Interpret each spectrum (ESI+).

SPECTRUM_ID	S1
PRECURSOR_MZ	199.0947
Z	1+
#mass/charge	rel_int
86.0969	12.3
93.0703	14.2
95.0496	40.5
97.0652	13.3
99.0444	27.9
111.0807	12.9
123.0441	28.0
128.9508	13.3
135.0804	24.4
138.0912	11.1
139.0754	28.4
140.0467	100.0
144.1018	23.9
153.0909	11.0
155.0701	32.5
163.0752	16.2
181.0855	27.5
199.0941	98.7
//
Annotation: Neutral losses: H2O to 181.0855. By mass alone: 135.0804 C9H11O+, 123.0441 C7H7O2+. No formula scored well. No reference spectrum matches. Observed at 0.7 min.

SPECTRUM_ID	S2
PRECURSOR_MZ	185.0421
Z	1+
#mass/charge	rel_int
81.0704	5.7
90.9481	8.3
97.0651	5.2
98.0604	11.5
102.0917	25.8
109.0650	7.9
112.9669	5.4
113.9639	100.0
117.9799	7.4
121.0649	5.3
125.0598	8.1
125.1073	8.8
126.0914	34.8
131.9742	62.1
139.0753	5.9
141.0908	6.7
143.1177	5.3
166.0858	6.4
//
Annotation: Ion formula probably C6H10NaO5+. This spectrum alone may not be enough to confirm it. Much of the strong signal is not assigned to this ion. Observed at 0.7 min.

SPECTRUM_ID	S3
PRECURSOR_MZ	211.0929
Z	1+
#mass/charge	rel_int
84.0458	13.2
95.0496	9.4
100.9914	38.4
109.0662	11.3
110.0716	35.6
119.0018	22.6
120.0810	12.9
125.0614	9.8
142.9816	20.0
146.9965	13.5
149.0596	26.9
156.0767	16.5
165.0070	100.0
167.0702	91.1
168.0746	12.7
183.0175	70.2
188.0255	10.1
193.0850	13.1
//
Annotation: By mass alone: 156.0767 C6H10N3O2+. No formula scored well. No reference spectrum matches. Observed at 0.7 min.

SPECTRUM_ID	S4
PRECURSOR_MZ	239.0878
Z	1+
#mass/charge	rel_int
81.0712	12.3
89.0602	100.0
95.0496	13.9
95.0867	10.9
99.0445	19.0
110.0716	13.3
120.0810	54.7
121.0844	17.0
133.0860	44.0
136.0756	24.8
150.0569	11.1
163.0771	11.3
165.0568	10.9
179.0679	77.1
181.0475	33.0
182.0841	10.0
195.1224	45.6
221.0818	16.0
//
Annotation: Neutral losses: C2H4O2 to 179.0679. By mass alone: 133.0860 C6H13O3+, 99.0445 C5H7O2+, 95.0496 C6H7O+, 89.0602 C4H9O2+. No formula scored well. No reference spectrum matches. Observed at 0.7 min.

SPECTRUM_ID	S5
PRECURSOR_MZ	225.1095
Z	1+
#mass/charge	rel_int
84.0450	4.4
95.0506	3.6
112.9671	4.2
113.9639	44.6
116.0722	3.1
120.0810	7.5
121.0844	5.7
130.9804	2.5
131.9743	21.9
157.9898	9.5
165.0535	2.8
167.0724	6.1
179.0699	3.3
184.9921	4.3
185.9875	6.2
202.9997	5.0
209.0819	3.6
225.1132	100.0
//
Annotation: By mass alone: 120.0810 C8H10N+. No formula scored well. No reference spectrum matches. Observed at 0.7 min.

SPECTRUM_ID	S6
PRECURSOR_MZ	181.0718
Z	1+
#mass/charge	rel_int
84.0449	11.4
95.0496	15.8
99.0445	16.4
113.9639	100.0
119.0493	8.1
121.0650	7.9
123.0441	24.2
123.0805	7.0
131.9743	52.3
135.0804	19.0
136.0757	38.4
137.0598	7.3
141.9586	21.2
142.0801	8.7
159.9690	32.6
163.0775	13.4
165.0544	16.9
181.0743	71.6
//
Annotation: By mass alone: 136.0757 C8H10NO+, 135.0804 C9H11O+, 123.0805 C8H11O+, 123.0441 C7H7O2+, 121.0650 C8H9O+, 84.0449 C4H6NO+. No formula scored well. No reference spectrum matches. Observed at 0.7 min.

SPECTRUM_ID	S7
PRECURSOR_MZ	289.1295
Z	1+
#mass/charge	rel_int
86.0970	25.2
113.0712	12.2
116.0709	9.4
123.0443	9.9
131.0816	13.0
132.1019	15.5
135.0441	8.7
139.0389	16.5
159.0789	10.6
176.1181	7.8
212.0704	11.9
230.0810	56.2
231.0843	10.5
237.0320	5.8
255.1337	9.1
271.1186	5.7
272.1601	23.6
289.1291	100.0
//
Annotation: C14H17N4O3+; most likely C14H16N4O3 as [M+H]+. No structure assigned. This scan alone may not settle the call. Observed at 0.8 min.
Assigned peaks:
- 289.1291 = C14H17N4O3+ (precursor)
- 271.1186 = C14H15N4O2+
- 230.0810 = C13H12NO3+
- 212.0704 = C13H10NO2+
- 176.1181 = C10H14N3+
- 159.0789 = C9H9N3+•
- 139.0389 = C7H7O3+
- 135.0441 = C8H7O2+
- 131.0816 = C5H11N2O2+
- 123.0443 = C7H7O2+
- 116.0709 = C5H10NO2+
- 113.0712 = C5H9N2O+
- 86.0970 = C5H12N+

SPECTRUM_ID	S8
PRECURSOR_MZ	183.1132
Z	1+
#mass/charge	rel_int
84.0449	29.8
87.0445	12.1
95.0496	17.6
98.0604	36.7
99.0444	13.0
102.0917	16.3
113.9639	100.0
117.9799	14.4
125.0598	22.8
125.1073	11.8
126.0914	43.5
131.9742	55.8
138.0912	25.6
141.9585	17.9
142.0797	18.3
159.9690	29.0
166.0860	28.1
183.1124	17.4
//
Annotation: Ion formula C9H15N2O2+; adduct and structure open. Possibly formed in the source. Observed at 0.8 min.
Assigned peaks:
- 183.1124 = C9H15N2O2+ (precursor)
- 166.0860 = C9H12NO2+
- 138.0912 = C8H12NO+
- 126.0914 = C7H12NO+
- 125.1073 = C7H13N2+
- 125.0598 = C7H9O2+
- 102.0917 = C5H12NO+
- 99.0444 = C5H7O2+
- 98.0604 = C5H8NO+
- 95.0496 = C6H7O+
- 87.0445 = C4H7O2+
- 84.0449 = C4H6NO+

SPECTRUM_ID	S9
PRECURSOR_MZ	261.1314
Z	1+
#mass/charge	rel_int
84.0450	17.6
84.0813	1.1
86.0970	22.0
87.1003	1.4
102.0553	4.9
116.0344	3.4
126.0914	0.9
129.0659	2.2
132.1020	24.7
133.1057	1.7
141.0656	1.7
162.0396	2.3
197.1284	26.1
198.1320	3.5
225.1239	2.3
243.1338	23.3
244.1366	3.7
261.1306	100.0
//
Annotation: By mass alone: 141.0656 C6H9N2O2+, 132.1020 C6H14NO2+, 129.0659 C5H9N2O2+, 102.0553 C4H8NO2+, 86.0970 C5H12N+, 84.0450 C4H6NO+. No formula scored well. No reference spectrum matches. Observed at 0.8 min.

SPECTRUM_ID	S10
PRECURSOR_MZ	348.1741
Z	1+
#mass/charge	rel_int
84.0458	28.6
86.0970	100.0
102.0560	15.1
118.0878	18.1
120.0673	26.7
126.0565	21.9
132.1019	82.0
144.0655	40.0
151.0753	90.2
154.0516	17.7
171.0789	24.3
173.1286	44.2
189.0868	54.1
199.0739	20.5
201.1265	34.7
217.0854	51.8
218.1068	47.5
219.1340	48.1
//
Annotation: By mass alone: 173.1286 C8H17N2O2+, 144.0655 C6H10NO3+, 132.1019 C6H14NO2+, 86.0970 C5H12N+. No formula scored well. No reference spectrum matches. Observed at 0.8 min.

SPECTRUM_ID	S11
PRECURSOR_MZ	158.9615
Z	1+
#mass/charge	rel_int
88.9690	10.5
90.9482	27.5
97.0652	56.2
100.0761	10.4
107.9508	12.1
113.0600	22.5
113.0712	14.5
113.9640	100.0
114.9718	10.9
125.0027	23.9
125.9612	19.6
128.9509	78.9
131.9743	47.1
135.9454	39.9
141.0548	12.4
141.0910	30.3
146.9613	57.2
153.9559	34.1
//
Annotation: Reads as inorganic or metal-containing ion. Observed at 0.8 min.

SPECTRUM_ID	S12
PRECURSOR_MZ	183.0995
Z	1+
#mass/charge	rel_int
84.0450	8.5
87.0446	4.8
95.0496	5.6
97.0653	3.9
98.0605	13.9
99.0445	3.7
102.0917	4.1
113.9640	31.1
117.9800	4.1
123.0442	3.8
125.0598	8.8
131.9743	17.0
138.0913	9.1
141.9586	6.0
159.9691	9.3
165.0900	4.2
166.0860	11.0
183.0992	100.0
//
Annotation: Ion formula C6H11N6O+; adduct and structure open. Observed at 0.8 min.

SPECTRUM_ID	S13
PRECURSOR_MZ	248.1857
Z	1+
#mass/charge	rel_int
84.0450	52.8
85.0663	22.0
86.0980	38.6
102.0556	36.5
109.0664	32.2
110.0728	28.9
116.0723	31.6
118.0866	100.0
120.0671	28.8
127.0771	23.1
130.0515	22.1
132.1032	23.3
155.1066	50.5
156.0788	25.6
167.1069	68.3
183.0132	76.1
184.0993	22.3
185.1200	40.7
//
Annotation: Ion formula probably C12H26NO4+. This scan alone may not settle the call. Much of the strong signal is not assigned to this ion. Observed at 0.9 min.

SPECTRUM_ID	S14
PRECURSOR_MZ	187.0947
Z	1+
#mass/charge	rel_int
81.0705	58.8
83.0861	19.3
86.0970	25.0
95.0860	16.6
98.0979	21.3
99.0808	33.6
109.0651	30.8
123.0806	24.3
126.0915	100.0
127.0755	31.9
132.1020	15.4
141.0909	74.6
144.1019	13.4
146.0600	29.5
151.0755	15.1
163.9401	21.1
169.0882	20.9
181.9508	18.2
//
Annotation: By mass alone: 127.0755 C7H11O2+, 123.0806 C8H11O+. No formula scored well. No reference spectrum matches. Observed at 0.9 min.

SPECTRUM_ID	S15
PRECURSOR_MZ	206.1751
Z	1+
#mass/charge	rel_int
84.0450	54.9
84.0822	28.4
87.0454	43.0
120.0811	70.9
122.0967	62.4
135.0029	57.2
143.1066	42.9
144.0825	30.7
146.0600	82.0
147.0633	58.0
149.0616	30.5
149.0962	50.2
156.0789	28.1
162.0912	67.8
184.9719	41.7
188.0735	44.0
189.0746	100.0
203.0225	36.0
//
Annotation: Ion formula probably C10H24NO3+. This scan alone may not settle the call. Much of the strong signal is not assigned to this ion. Observed at 0.9 min.

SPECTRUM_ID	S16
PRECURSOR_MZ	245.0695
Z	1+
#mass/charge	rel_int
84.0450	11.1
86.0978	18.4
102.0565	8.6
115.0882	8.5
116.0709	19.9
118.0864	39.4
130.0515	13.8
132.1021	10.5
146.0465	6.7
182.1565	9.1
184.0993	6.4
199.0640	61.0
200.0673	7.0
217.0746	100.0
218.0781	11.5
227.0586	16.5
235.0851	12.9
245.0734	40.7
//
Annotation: Reads as metal adduct ion. This scan alone may not settle the call. Observed at 0.9 min.

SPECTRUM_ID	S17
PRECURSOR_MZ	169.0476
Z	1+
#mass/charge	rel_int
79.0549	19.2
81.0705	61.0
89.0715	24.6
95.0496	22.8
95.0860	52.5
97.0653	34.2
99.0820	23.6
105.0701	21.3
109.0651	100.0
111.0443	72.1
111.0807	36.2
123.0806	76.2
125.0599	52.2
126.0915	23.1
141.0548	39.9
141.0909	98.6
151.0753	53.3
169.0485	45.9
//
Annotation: Ion formula probably C6H10NaO4+. This scan alone may not settle the call. Much of the strong signal is not assigned to this ion. Observed at 0.9 min.

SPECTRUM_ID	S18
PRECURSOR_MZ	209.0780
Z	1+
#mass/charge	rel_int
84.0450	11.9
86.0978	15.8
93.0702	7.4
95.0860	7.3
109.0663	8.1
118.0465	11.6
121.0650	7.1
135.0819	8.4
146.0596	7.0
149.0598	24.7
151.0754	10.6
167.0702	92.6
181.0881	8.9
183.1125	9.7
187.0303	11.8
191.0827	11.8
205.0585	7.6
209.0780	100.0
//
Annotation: By mass alone: 95.0860 C7H11+, 93.0702 C7H9+. No formula scored well. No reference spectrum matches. Observed at 0.9 min.

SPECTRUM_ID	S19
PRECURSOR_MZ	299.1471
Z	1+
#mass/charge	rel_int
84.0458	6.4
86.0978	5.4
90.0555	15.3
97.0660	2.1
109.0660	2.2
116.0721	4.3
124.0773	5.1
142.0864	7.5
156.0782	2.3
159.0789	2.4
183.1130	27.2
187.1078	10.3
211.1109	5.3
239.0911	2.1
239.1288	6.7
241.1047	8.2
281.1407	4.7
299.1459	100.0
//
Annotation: By mass alone: 142.0864 C7H12NO2+, 90.0555 C3H8NO2+. No formula scored well. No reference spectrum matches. Observed at 0.9 min.

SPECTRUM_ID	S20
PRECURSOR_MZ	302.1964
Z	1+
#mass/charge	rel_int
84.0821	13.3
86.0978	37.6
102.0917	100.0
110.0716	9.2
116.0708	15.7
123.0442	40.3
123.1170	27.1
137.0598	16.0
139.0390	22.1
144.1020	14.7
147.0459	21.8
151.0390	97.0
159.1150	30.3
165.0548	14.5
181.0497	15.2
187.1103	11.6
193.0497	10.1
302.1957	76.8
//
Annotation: [M+H]+ of C15H27NO5; best candidate, uncertain: CC1(C)CC(OC(=O)CCC(=O)O)CC(C)(C)N1CCO. This scan alone may not settle the call. Observed at 0.9 min.
Candidates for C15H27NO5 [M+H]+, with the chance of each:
- CC1(C)CC(OC(=O)CCC(=O)O)CC(C)(C)N1CCO (0.66)
- not listed (0.34)
Assigned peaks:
- 302.1957 = C15H28NO5+ (precursor)
- 165.0548 = C9H9O3+
- 151.0390 = C8H7O3+
- 144.1020 = C7H14NO2+
- 139.0390 = C7H7O3+
- 137.0598 = C8H9O2+
- 123.1170 = C9H15+
- 123.0442 = C7H7O2+
- 116.0708 = C5H10NO2+
- 102.0917 = C5H12NO+

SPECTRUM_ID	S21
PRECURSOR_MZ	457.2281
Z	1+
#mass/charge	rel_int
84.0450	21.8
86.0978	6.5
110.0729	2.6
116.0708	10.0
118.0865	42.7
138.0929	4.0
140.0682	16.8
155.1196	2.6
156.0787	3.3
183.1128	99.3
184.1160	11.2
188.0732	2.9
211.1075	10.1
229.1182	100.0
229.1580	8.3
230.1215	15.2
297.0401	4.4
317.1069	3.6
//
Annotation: Ion formula probably C20H33N4O8+. Class: Carboxylic acids and derivatives. Observed at 1.0 min.
Assigned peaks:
- 229.1580 = C16H21O+
- 229.1182 = C10H17N2O4+
- 211.1075 = C10H15N2O3+
- 183.1128 = C9H15N2O2+
- 118.0865 = C5H12NO2+
- 116.0708 = C5H10NO2+
- 84.0450 = C4H6NO+

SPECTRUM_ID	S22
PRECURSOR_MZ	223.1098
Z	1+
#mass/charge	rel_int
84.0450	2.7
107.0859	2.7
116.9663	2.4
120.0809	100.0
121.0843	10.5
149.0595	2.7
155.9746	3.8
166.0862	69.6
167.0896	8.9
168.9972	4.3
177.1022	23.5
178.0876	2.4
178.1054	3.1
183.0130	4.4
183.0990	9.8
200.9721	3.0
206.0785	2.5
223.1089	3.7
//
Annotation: [M+H]+ of C11H14N2O3; a weak lead is Glycyl-phenylalanine, NCC(=O)NC(Cc1ccccc1)C(=O)O or something close to it. Observed at 1.0 min.
Candidates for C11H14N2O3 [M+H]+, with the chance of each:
- Glycyl-phenylalanine, NCC(=O)NC(Cc1ccccc1)C(=O)O (0.11)
- not listed (0.89)
Assigned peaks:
- 223.1089 = C11H15N2O3+ (precursor)
- 177.1022 = C10H13N2O+
- 166.0862 = C9H12NO2+
- 120.0809 = C8H10N+

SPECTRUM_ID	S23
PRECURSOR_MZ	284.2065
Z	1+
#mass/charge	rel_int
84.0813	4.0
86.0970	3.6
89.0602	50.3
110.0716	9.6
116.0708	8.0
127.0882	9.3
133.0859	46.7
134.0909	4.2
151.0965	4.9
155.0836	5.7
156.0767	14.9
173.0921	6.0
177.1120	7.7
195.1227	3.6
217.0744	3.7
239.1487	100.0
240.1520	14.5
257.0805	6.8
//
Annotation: [M+NH4]+ of C12H26O6; best candidate, uncertain: 3,6,9,12,15-Pentaoxaheptadecan-1-ol, CCOCCOCCOCCOCCOCCO. Class: Organooxygen compounds. Observed at 1.0 min.
Candidates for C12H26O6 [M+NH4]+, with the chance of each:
- 3,6,9,12,15-Pentaoxaheptadecan-1-ol, CCOCCOCCOCCOCCOCCO (0.52)
- not listed (0.48)
Assigned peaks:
- 239.1487 = C10H23O6+
- 151.0965 = C6H15O4+
- 133.0859 = C6H13O3+
- 89.0602 = C4H9O2+

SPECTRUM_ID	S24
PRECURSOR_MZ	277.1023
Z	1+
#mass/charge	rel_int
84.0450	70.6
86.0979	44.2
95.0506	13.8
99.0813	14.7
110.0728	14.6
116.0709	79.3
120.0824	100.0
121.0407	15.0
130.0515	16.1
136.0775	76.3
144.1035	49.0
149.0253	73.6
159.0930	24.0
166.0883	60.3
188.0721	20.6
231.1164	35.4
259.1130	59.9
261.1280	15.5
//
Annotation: By mass alone: 116.0709 C5H10NO2+, 99.0813 C6H11O+, 84.0450 C4H6NO+. No formula scored well. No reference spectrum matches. Observed at 1.0 min.

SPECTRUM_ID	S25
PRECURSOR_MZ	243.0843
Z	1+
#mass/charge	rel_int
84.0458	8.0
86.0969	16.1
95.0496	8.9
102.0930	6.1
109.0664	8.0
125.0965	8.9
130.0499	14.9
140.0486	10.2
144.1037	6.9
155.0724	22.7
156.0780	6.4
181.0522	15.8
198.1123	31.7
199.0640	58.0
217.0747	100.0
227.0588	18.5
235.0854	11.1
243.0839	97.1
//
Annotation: No formula scored well. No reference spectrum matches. Observed at 1.0 min.

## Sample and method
Listed for the study as a whole: Homo sapiens, environmental samples
Mass spectrometer: Orbitrap (Q-Exactive)
Preparation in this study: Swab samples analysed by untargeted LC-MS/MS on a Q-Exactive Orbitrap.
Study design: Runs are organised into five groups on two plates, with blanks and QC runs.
Sample: material: swab
Repository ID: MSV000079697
